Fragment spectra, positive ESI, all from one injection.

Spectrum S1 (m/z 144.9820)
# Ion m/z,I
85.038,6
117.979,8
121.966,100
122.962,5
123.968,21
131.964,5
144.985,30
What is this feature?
Reads as inorganic or metal-containing ion. Estimated probability 0.80. tR 13.2 min.

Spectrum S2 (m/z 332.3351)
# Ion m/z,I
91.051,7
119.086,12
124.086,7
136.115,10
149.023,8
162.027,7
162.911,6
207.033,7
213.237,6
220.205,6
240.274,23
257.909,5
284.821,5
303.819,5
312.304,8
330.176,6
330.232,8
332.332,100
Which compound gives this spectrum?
The ion is C23H42N+. A better scan would help confirm this. tR 13.4 min.

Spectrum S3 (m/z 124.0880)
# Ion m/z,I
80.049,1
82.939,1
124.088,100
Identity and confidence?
The ion is C6H10N3+. A better scan would help confirm this. tR 13.5 min.

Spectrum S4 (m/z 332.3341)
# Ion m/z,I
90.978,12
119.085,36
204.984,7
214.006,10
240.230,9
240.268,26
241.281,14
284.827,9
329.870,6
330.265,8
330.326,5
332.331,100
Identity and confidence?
The ion is C23H42N+. A better scan would help confirm this. tR 13.5 min.

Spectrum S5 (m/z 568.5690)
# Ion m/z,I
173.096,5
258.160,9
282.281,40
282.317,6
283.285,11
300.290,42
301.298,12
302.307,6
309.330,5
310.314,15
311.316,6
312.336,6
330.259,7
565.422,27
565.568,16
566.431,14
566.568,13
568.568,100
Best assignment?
Best ion formula, uncertain: C36H74NO3+. A better scan would help confirm this. tR 13.5 min.

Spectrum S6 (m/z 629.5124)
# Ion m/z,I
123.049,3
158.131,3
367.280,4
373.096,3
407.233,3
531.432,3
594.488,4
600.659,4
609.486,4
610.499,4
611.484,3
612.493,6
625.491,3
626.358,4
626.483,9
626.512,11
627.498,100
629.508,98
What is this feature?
Best ion formula, uncertain: C38H70NaO5+. Another ion of the same compound would help confirm this. tR 13.0 min.

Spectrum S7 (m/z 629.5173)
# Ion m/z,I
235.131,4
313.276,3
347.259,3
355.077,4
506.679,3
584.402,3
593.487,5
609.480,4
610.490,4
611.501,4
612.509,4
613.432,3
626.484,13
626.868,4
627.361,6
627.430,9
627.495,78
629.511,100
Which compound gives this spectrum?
Ranked ion formulas (unconfirmed): C40H69O5+ (58% of fragment height). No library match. tR 13.1 min.

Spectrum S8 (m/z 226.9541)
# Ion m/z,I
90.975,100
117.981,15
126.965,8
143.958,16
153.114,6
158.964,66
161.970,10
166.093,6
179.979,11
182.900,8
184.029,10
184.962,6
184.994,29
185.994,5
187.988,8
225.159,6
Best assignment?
Reads as inorganic or metal-containing ion. Estimated probability 0.80. tR 13.5 min.

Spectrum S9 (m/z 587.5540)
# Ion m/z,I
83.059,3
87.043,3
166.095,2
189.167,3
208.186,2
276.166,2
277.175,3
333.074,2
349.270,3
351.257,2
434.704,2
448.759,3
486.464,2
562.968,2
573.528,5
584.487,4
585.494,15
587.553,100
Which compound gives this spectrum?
The ion is C36H72N2NaO2+. Another ion of the same compound would help confirm this. tR 13.4 min.

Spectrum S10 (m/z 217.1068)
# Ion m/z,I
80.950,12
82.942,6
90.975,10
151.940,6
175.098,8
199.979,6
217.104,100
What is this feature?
Reads as inorganic or metal-containing ion. Estimated probability 0.80. tR 13.1 min.

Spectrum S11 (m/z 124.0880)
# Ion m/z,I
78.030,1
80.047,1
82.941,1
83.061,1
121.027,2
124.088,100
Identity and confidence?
Best ion formula, uncertain: C6H10N3+. A better scan would help confirm this. tR 13.5 min.

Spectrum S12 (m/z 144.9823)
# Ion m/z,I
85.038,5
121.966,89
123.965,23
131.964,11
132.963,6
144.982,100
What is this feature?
Best ion formula, uncertain: C5H2N2NaS+. A better scan would help confirm this. Some main peaks are unassigned, so the spectrum may be mixed. tR 13.2 min.

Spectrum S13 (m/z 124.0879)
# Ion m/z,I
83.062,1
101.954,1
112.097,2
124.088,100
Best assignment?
The ion is C6H10N3+. A better scan would help confirm this. tR 13.1 min.

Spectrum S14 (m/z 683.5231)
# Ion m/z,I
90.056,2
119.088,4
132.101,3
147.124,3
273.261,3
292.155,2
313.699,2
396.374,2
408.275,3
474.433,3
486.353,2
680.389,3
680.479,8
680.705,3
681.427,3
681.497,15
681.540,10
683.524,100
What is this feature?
Fragments with one fitting formula: 147.124 C5H15N4O+, 90.056 C3H8NO2+. No confident formula. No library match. tR 13.3 min.

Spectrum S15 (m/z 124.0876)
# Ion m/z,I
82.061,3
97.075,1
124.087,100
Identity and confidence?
Best ion formula, uncertain: C6H10N3+. A better scan would help confirm this. tR 13.1 min.

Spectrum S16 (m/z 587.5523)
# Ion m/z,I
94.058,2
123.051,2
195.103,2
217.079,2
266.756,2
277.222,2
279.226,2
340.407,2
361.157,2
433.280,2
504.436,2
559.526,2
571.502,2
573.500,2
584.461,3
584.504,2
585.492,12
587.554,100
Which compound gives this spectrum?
Best ion formula, uncertain: C36H72N2NaO2+. Another ion of the same compound would help confirm this. tR 13.5 min.

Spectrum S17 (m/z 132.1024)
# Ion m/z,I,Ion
86.096,100,C5H12N+ (loss of CH2O2)
87.091,3,
90.055,2,
106.013,3,
112.020,6,
115.964,5,
120.026,4,
121.964,13,
122.021,4,
132.101,93,C6H14NO2+ precursor
Which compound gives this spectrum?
[M+H]+ of C6H13NO2; a weak lead is Leucine, CC(C)CC(N)C(=O)O or something close to it. A better scan would help confirm this. Estimated probability 0.60. tR 13.2 min.
Possible structures for C6H13NO2 [M+H]+ (probability): Leucine, CC(C)CC(N)C(=O)O, p=60% | Isoleucine, CCC(C)C(N)C(=O)O, p=5% | not listed, p=35%

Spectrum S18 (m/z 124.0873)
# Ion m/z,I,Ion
80.053,1,
83.059,2,C4H7N2+ (loss of C2H3N)
124.087,100,C6H10N3+ precursor
What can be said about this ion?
The ion is C6H10N3+. A better scan would help confirm this. Estimated probability 0.98. tR 13.2 min.

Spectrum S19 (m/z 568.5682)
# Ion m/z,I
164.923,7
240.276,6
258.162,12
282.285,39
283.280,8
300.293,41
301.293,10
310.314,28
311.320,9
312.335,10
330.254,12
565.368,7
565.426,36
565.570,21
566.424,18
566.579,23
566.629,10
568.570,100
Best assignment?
Best ion formula, uncertain: C36H74NO3+. A better scan would help confirm this. Some main peaks are unassigned, so the spectrum may be mixed. tR 13.5 min.

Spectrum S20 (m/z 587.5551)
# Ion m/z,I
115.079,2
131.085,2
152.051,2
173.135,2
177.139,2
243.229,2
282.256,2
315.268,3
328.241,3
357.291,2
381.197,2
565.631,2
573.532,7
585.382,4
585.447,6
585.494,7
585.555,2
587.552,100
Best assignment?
The ion is C36H72N2NaO2+. Another ion of the same compound would help confirm this. tR 13.4 min.

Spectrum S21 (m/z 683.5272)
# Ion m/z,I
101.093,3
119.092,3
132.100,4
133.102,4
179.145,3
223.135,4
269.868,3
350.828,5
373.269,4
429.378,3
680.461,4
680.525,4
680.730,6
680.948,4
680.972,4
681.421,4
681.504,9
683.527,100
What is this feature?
Fragments with one fitting formula: 133.102 C10H13+. No confident formula. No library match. tR 13.3 min.

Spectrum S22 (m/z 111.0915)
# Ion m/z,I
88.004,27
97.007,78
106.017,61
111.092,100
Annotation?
Best ion formula, uncertain: C6H11N2+. Some main peaks are unassigned, so the spectrum may be mixed. tR 13.1 min.

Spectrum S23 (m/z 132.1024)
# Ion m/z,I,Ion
86.096,78,C5H12N+ (loss of CH2O2)
87.944,2,
88.004,2,
97.009,2,
98.007,2,
109.012,4,
111.012,3,
121.021,2,
132.102,100,C6H14NO2+ precursor
What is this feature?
C6H14NO2+; most likely C6H13NO2 as [M+H]+. No structure assigned. A better scan would help confirm this. Estimated probability 0.93. tR 13.3 min.
Possible structures for C6H13NO2 [M+H]+ (probability): Leucine, CC(C)CC(N)C(=O)O, p=47% | Isoleucine, CCC(C)C(N)C(=O)O, p=6% | not listed, p=47%

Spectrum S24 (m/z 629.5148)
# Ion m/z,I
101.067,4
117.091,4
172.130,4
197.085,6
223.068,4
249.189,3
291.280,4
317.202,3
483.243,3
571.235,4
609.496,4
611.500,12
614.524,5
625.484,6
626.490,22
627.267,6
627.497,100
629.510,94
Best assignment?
Best ion formula, uncertain: C38H70NaO5+. Another ion of the same compound would help confirm this. tR 13.0 min.

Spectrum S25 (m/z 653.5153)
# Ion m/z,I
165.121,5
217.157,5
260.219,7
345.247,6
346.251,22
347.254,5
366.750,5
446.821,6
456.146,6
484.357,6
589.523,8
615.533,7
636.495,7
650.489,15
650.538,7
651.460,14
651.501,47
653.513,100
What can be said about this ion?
No confident formula. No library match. tR 13.4 min.

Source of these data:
Sample origin: Mus musculus
MS platform: maXis
Preparation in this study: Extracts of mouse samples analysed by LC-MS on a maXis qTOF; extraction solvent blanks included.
Sample metadata: model: MUP-uPA
Project: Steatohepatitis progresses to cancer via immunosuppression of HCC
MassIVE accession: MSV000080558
